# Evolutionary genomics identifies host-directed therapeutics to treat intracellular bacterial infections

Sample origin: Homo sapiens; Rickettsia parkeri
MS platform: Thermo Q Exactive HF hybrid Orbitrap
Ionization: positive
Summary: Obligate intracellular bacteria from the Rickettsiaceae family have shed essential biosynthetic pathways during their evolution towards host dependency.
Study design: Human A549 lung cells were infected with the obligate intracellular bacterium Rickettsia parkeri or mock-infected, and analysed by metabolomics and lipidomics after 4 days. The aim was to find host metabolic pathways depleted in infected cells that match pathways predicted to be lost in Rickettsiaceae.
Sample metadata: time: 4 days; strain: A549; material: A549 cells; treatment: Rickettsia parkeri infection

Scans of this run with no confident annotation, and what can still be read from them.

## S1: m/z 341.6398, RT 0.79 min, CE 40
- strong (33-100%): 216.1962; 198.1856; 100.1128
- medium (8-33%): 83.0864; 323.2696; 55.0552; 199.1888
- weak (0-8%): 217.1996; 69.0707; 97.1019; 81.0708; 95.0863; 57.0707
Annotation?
Low-mass fragments fit 100.1128 C6H14N+, 97.1019 C7H13+, 83.0864 C6H11+, 69.0707 C5H9+. The spectrum may be mixed.

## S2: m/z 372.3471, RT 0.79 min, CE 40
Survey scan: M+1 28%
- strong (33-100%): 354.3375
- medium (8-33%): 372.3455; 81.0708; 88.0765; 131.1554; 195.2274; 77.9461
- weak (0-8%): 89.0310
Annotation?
Composition C22H46NO3+; not identified further.

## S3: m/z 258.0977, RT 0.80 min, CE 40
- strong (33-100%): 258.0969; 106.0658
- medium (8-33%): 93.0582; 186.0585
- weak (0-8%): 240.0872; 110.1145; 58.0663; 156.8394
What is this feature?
Ranked ion formulas (unconfirmed): C11H16NO6+ 0.77. If right, neutral C11H15NO6, [M+H]+. Under C11H16NO6+: fragments: 240.0872 C11H14NO5+, 106.0658 C7H8N+, 58.0663 C3H8N+.

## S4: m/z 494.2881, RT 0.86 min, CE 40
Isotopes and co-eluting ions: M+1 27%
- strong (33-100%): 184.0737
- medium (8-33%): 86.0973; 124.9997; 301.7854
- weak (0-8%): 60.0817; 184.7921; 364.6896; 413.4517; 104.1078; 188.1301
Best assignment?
Ion C23H45NO8P+, likely [M+H]+ of C23H44NO8P; structure open.
Annotated peaks: 184.0737: C5H15NO4P+; 124.9997: C2H6O4P+; 86.0973: C5H12N+; 60.0817: C3H10N+

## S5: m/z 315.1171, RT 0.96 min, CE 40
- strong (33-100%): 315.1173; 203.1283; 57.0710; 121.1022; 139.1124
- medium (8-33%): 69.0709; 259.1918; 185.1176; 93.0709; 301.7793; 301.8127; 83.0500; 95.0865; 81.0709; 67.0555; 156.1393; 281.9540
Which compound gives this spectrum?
Low-mass fragments fit 121.1022 C9H13+, 95.0865 C7H11+, 93.0709 C7H9+, 83.0500 C5H7O+. The spectrum may be mixed.

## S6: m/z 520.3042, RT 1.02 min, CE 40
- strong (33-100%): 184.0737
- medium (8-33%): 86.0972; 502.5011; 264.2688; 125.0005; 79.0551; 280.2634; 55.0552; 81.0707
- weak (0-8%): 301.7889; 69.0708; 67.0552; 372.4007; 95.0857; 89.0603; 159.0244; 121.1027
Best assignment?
Low-mass fragments fit 86.0972 C5H12N+, 81.0707 C6H9+, 79.0551 C6H7+, 67.0552 C5H7+. The spectrum may be mixed.

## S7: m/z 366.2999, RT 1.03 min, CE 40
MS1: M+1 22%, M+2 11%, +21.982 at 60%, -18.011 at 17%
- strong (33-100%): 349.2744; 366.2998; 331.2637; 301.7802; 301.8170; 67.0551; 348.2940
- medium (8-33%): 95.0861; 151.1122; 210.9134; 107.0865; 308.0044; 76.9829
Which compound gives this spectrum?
Mass differences fit NH3 to 349.2744. Low-mass fragments fit 151.1122 C10H15O+, 107.0865 C8H11+, 95.0861 C7H11+, 67.0551 C5H7+.

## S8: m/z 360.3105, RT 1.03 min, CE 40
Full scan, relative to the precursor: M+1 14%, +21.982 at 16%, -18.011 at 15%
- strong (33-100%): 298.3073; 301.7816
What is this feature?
Ion formula probably C20H42NO4+. This ion alone may not settle the call.

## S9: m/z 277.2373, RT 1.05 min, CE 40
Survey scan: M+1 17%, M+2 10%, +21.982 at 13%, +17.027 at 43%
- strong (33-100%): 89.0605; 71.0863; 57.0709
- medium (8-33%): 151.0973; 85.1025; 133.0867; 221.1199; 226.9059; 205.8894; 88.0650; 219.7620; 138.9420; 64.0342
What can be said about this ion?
[M+H]+ of C15H32O4; best candidate, uncertain: 2-[2-(2-nonoxyethoxy)ethoxy]ethanol, CCCCCCCCCOCCOCCOCCO. Class: Organooxygen compounds.
Possible structures for C15H32O4 [M+H]+ (probability): 2-[2-(2-nonoxyethoxy)ethoxy]ethanol, CCCCCCCCCOCCOCCOCCO: 62%; not listed: 38%
Annotated peaks: 151.0973: C6H15O4+; 85.1025: C6H13+; 71.0863: C5H11+; 57.0709: C4H9+

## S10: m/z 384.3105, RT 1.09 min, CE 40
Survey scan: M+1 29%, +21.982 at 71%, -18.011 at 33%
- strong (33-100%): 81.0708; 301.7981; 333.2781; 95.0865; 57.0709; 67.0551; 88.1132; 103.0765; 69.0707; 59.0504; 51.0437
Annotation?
Ion formula probably C22H42NO4+.
Annotated peaks: 103.0765: C5H11O2+; 95.0865: C7H11+; 88.1132: C5H14N+; 81.0708: C6H9+; 69.0707: C5H9+; 67.0551: C5H7+; 59.0504: C3H7O+; 57.0709: C4H9+

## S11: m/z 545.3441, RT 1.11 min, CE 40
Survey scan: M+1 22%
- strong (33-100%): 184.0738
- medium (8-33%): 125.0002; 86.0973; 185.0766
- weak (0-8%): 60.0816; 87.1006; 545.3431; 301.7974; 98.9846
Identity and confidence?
Tentatively the lipid LPC 20:4 (C28H50NO7P, [M+H]+). The selected precursor is its M+1 isotope peak.

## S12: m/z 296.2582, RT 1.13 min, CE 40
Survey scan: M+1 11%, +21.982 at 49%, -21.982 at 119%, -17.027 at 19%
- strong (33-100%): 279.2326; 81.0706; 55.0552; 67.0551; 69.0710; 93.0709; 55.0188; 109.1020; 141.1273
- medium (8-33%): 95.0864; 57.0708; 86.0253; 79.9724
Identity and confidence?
Composition C18H34NO2+; not identified further.
Annotated peaks: 141.1273: C9H17O+; 109.1020: C8H13+; 95.0864: C7H11+; 93.0709: C7H9+; 81.0706: C6H9+; 69.0710: C5H9+; 67.0551: C5H7+; 57.0708: C4H9+; 55.0552: C4H7+; 55.0188: C3H3O+

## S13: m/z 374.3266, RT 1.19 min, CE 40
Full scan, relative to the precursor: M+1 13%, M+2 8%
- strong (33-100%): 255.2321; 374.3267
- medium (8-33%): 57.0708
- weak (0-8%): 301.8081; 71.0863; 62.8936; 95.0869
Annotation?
Ion formula probably C21H44NO4+. This ion alone may not settle the call.

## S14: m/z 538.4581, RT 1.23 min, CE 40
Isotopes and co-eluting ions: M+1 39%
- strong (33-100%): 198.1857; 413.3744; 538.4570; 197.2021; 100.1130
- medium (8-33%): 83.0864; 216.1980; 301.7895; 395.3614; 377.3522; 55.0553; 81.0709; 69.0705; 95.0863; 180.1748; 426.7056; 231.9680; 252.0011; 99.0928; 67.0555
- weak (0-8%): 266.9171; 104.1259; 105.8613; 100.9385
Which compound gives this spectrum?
Low-mass fragments fit 100.1130 C6H14N+, 95.0863 C7H11+, 83.0864 C6H11+, 81.0709 C6H9+, 69.0705 C5H9+.

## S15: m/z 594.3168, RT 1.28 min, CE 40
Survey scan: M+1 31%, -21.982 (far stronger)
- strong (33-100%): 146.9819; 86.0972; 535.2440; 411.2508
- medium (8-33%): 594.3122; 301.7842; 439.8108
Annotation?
Ion formula probably C29H50NNaO8P+.
Annotated peaks: 146.9819: C2H5NaO4P+; 86.0972: C5H12N+

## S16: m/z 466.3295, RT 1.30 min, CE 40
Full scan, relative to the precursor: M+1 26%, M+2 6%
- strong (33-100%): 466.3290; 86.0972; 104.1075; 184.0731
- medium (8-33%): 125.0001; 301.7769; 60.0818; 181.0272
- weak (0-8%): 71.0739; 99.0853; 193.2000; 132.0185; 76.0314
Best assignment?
Low-mass fragments fit 104.1075 C5H14NO+, 86.0972 C5H12N+. Possible markers: 104.1075 (choline).

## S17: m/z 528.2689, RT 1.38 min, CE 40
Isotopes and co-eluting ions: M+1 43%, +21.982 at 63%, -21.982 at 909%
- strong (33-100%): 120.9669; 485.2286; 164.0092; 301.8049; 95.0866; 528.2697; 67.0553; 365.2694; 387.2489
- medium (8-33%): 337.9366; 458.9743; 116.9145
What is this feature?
Ion formula probably C24H44NNaO8P+. This ion alone may not settle the call.

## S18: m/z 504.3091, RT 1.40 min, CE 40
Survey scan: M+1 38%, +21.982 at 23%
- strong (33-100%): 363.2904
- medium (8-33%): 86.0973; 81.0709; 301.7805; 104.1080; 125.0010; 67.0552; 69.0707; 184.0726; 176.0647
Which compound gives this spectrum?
Ion formula probably C25H47NO7P+.

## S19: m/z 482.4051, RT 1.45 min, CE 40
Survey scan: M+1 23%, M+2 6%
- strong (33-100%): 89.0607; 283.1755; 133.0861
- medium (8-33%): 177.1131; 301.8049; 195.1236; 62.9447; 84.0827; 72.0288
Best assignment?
Ion C25H56NO7+, likely [M+NH4]+ of C25H52O7; structure open. Class: Organooxygen compounds.
Possible structures for C25H52O7 [M+NH4]+ (probability): CCCCCCCCCCCCCOCCOCCOCCOCCOCCOCCO: 28%; CCCCCCCCCCCC(C)OCCOCCOCCOCCOCCOCCO (in silico): 6%; not listed: 66%
Annotated peaks: 195.1236: C8H19O5+
